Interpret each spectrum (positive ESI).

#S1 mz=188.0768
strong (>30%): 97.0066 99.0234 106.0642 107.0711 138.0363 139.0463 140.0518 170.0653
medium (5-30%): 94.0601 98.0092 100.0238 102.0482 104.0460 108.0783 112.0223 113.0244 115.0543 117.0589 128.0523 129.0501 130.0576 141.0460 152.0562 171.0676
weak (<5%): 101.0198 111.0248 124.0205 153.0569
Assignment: Precursor loses H2O to 170.0653, 2 H2O to 152.0562. Formula: undetermined. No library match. Eluted at 278 s.

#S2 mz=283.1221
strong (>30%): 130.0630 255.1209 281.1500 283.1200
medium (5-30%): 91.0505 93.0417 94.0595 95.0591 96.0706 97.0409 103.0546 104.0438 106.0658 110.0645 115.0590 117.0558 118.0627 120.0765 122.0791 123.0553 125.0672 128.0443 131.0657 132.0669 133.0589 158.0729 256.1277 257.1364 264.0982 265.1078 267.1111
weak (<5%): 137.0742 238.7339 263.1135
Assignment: Fragments with one fitting formula: 122.0791 C4H12NO3+, 97.0409 C4H5N2O+. Formula: undetermined. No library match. Eluted at 293 s.

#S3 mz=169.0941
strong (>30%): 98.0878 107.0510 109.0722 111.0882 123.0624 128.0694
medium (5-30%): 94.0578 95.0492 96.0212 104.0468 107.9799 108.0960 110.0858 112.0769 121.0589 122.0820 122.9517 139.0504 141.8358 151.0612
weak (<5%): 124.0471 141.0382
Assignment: Precursor loses C2H4O2 to 109.0722. Formula: undetermined. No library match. Eluted at 297 s.

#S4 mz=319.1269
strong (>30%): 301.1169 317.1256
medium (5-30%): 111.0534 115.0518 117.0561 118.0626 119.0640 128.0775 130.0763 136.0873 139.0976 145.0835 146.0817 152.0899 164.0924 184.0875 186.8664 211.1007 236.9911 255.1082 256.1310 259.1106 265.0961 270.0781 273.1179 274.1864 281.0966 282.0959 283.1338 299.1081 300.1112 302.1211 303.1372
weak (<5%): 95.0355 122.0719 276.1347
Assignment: Precursor loses H2O to 301.1169, CH2O2 to 273.1179, 3 H2O to 265.0961. Formula: undetermined. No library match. Eluted at 299 s.

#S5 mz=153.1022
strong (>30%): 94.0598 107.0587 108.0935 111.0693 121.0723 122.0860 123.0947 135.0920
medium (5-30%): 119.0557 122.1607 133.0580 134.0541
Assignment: C8H13N2O+; most likely C8H12N2O as [M+H]+. No structure assigned. Eluted at 307 s.

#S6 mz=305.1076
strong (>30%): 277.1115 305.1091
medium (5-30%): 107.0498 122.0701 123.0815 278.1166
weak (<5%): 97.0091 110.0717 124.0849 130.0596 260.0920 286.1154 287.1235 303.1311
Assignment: Precursor loses CO to 277.1115. Fragments with one fitting formula: 123.0815 C8H11O+. Formula candidates: C14H17N4O2S+ (63% of fragment height). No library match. Eluted at 317 s.

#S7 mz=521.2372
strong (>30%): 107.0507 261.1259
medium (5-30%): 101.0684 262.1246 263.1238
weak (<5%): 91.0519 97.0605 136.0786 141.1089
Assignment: The ion is C28H33N4O6+. This scan alone may not settle the call. Estimated probability 0.91. Eluted at 321 s.
Assigned peaks: m/z 262.1246 C11H20NO6+ | m/z 261.1259 C19H17O+ | m/z 91.0519 C7H7+

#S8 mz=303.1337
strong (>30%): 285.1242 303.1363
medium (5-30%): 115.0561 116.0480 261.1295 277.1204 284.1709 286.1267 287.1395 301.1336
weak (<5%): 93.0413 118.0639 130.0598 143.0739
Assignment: Ion formula probably C16H19N2O4+. Estimated probability 0.58. Eluted at 329 s.
Assigned peaks: m/z 285.1242 C16H17N2O3+ (loss of H2O) | m/z 118.0639 C8H8N+ | m/z 116.0480 C8H6N+

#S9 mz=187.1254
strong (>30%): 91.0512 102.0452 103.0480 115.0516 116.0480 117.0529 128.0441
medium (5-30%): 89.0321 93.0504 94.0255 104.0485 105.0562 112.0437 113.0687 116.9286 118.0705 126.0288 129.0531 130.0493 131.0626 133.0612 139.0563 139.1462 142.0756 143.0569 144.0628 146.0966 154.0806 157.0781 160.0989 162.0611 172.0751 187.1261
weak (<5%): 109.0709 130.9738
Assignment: Precursor loses C4H8 to 131.0626. Formula: undetermined. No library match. Eluted at 357 s.

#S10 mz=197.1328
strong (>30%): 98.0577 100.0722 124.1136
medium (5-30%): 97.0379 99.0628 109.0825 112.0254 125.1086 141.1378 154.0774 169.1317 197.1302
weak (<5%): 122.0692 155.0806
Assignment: Formula: undetermined. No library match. Eluted at 359 s.

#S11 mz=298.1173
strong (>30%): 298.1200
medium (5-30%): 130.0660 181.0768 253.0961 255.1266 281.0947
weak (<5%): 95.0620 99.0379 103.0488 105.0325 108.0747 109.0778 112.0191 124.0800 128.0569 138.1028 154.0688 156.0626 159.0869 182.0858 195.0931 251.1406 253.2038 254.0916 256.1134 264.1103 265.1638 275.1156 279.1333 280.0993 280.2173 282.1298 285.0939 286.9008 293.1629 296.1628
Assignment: Precursor loses CH3NO to 253.0961. Formula candidates: C14H21NO4P+ (51% of fragment height). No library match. Eluted at 362 s.

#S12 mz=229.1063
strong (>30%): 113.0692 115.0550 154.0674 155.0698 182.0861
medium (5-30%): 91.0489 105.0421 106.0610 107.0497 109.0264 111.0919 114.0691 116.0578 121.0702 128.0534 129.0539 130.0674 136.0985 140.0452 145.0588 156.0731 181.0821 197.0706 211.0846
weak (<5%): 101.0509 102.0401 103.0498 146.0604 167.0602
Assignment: Possibly a dimer of the ion at 115.0550. Fragments with one fitting formula: 111.0919 C6H11N2+. Formula: undetermined. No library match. Eluted at 362 s.

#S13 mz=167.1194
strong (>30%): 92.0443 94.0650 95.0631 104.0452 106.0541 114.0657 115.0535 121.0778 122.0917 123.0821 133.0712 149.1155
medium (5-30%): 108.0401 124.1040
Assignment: Precursor loses C2H6O to 121.0778. Formula: undetermined. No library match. Eluted at 364 s.

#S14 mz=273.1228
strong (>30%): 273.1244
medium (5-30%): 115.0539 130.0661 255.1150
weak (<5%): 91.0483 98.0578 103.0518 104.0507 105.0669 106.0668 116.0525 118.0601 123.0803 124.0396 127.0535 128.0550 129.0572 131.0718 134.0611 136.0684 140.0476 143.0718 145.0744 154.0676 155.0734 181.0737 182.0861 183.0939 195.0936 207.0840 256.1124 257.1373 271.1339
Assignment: C15H17N2O3+; most likely C15H16N2O3 as [M+H]+. No structure assigned. Estimated probability 0.76. Eluted at 365 s.
Assigned peaks: m/z 273.1244 C15H17N2O3+ (precursor) | m/z 181.0737 C12H9N2+ (loss of C3H8O3) | m/z 145.0744 C9H9N2+ | m/z 140.0476 C10H6N+ | m/z 134.0611 C8H8NO+ | m/z 130.0661 C9H8N+ | m/z 127.0535 C10H7+ | m/z 124.0396 C6H6NO2+ | m/z 123.0803 C8H11O+ | m/z 115.0539 C9H7+ | m/z 105.0669 C3H9N2O2+ | m/z 104.0507 C7H6N+ | m/z 98.0578 C5H8NO+ | m/z 91.0483 C2H7N2O2+

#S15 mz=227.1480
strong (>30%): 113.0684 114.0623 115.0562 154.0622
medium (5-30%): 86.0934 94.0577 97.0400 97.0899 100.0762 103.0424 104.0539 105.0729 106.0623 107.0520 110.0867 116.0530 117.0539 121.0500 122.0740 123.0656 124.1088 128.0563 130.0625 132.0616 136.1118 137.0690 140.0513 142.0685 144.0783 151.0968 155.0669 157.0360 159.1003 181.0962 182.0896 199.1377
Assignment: Precursor loses C2H7N to 182.0896. Fragments with one fitting formula: 97.0400 C4H5N2O+. Formula: undetermined. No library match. Eluted at 366 s.

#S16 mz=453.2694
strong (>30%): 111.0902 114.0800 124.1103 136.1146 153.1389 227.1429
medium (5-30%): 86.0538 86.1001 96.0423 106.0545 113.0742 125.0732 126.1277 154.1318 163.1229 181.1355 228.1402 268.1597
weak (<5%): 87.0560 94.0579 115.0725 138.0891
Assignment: Fragments with one fitting formula: 153.1389 C9H17N2+, 126.1277 C8H16N+. Formula: undetermined. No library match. Eluted at 381 s.

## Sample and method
Organism or sample type: Bacteria (unidentified marine isolate)
MS platform: micrOTOF-Q II
Medium: A1 liquid medium
Insecticidal activity class: C
Extract: ethyl acetate
Method: C18 reverse phase, ESI positive, micrOTOF-Q II
Material: bacterial culture extract
Title: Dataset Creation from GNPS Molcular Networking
